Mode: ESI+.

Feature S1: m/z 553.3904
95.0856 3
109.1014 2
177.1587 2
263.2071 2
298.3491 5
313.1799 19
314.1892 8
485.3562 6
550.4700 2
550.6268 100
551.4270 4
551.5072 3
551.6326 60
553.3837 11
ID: Best ion formula, uncertain: C30H58NaO5S+. Much of the strong signal is not assigned to this ion. It comes off at 9.0 min.

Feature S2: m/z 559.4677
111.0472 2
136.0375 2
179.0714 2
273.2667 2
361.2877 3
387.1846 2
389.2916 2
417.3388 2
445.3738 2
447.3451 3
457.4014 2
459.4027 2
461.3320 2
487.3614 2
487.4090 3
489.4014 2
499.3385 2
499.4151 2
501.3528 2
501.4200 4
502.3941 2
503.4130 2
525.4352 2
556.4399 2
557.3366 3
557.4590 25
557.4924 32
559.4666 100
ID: Ion formula C34H64NaO4+; adduct and structure open. This ion alone may not settle the call. It comes off at 9.1 min.

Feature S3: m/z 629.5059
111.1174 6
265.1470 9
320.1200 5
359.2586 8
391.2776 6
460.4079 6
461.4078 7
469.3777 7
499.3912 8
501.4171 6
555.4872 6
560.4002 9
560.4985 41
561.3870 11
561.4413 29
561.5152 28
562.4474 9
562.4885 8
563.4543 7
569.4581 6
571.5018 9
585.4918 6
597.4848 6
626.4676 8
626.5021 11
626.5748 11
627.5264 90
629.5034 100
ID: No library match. No formula scored well. Precursor loses C5H8 to 561.4413. By mass alone: 111.1174 C8H15+. It comes off at 9.4 min.

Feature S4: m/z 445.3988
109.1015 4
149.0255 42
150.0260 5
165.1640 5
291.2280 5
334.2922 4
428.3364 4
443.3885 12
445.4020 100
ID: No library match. No formula scored well. By mass alone: 165.1640 C12H21+, 109.1015 C8H13+. It comes off at 8.9 min.

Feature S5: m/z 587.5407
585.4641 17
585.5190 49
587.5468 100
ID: Reads as inorganic or metal-containing ion. This scan alone may not settle the call. It comes off at 10.6 min.

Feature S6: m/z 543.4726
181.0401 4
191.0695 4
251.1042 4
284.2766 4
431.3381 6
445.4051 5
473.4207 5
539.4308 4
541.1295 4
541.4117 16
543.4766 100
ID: Ion formula C34H64NaO3+; adduct and structure open. This ion alone may not settle the call. It comes off at 9.4 min.

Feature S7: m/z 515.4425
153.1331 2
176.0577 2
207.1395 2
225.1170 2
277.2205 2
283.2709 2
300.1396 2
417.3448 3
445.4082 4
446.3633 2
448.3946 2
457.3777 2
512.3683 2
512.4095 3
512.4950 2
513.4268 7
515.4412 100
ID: Ion formula C32H60NaO3+; adduct and structure open. This ion alone may not settle the call. It comes off at 9.1 min.

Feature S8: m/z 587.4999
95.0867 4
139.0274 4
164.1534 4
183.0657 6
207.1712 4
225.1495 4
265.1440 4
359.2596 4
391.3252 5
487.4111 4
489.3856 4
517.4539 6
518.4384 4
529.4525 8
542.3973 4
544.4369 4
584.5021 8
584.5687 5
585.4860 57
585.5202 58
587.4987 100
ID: Ion formula C36H68NaO4+; adduct and structure open. This ion alone may not settle the call. It comes off at 9.5 min.

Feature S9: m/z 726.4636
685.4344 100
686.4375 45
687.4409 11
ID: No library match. Ranked ion formulas (unconfirmed): C35H68NO14+, score 0.11. It comes off at 9.8 min.

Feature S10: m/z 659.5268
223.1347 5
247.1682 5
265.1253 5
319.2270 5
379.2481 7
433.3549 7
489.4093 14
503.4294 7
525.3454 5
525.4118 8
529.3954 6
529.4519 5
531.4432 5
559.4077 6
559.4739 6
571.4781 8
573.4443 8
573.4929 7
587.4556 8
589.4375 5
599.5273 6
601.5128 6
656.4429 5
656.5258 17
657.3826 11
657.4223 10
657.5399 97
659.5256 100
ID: Best ion formula, uncertain: C39H72NaO6+. This scan alone may not settle the call. It comes off at 9.2 min.

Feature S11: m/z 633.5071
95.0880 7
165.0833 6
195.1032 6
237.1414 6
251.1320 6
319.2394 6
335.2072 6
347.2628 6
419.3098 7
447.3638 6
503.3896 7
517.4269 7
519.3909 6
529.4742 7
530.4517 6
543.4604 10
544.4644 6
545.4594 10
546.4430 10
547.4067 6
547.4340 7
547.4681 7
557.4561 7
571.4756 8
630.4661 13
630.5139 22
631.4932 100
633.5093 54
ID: Best ion formula, uncertain: C39H69O6+. This scan alone may not settle the call. It comes off at 9.2 min.

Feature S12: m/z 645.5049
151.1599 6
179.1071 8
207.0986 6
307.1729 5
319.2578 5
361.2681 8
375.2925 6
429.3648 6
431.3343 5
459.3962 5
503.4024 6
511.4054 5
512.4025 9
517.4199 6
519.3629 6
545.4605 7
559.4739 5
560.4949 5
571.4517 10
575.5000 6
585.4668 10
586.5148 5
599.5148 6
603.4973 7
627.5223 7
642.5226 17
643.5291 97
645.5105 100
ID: Best ion formula, uncertain: C38H70NaO6+. This scan alone may not settle the call. It comes off at 9.1 min.

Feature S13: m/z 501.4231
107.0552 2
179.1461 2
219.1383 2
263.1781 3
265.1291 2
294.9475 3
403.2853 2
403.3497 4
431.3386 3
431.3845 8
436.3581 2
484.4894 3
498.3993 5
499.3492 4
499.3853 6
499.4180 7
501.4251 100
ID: Best ion formula, uncertain: C31H58NaO3+. This ion alone may not settle the call. It comes off at 9.0 min.

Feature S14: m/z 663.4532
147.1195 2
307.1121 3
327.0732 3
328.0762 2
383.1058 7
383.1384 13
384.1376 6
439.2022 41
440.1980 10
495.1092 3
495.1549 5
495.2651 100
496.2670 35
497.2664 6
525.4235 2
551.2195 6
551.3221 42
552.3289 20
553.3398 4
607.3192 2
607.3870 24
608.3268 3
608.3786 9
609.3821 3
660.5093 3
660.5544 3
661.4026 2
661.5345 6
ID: Likely Tris(2,4-di-tert-butylphenyl)phosphate, CC(C)(C)c1ccc(OP(=O)(Oc2ccc(C(C)(C)C)cc2C(C)(C)C)Oc2ccc(C(C)(C)C)cc2C(C)(C)C)c(C(C)(C)C)c1 (C42H63O4P, [M+H]+). Class: Organic phosphoric acids and derivatives. It comes off at 9.8 min.
Peak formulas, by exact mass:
- 383.1384 C22H24O4P+
- 439.2022 C26H32O4P+
- 495.2651 C30H40O4P+ (C12H24 lost)
- 553.3398 C34H50O4P+ (C8H14 lost)
- 607.3870 C38H56O4P+ (C4H8 lost)
Ranked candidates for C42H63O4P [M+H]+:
- Tris(2,4-di-tert-butylphenyl)phosphate, CC(C)(C)c1ccc(OP(=O)(Oc2ccc(C(C)(C)C)cc2C(C)(C)C)Oc2ccc(C(C)(C)C)cc2C(C)(C)C)c(C(C)(C)C)c1 0.82
- none of these 0.18

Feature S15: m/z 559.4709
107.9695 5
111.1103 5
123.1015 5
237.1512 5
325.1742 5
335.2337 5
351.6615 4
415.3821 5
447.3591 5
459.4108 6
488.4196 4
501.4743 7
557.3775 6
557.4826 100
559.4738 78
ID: Best ion formula, uncertain: C36H63O4+. This scan alone may not settle the call. It comes off at 9.6 min.

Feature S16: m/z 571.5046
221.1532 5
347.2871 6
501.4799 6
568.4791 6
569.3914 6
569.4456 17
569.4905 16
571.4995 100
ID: Ion formula C36H68NaO3+; adduct and structure open. This ion alone may not settle the call. It comes off at 9.8 min.

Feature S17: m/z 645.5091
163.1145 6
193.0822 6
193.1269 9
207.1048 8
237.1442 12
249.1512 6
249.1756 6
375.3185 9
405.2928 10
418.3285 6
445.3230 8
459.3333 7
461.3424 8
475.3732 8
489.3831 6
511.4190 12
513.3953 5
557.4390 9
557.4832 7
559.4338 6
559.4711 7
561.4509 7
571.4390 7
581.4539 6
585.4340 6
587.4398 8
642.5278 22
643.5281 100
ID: Best ion formula, uncertain: C38H70NaO6+. This scan alone may not settle the call. Much of the strong signal is not assigned to this ion. It comes off at 9.1 min.

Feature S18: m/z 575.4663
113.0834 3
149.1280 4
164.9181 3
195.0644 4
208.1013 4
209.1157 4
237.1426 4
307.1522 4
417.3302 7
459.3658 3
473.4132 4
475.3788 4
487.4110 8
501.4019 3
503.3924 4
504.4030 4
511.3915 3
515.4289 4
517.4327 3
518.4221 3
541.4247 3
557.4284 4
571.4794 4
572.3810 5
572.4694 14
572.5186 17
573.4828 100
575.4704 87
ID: Best ion formula, uncertain: C36H63O5+. This scan alone may not settle the call. Much of the strong signal is not assigned to this ion. It comes off at 9.2 min.

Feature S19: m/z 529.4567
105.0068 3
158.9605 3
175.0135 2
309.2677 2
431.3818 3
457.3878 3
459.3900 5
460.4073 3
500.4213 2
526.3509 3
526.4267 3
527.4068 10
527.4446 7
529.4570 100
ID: Ion formula C33H62NaO3+; adduct and structure open. This ion alone may not settle the call. It comes off at 9.3 min.

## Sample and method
Source given for the study: animalia
Acquired on: maXis
Preparation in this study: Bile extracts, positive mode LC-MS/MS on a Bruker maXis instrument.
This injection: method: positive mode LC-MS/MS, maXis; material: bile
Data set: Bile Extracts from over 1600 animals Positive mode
